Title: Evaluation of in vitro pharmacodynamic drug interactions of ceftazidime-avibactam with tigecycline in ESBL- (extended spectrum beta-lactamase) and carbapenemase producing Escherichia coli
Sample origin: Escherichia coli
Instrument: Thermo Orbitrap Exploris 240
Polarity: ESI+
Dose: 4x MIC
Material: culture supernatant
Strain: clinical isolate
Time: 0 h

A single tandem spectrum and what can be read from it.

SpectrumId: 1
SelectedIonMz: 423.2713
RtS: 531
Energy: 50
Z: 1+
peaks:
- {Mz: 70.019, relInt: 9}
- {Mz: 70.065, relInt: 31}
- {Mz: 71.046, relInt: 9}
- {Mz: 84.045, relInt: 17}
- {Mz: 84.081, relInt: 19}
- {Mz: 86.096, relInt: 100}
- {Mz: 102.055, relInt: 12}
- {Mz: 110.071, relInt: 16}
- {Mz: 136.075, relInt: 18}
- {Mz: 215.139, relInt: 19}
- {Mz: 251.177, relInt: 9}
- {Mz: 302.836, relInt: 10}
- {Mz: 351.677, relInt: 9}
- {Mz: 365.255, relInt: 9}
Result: By mass alone: 136.075 C8H10NO+, 110.071 C5H8N3+, 102.055 C4H8NO2+, 86.096 C5H12N+, 84.081 C5H10N+, 70.065 C4H8N+.
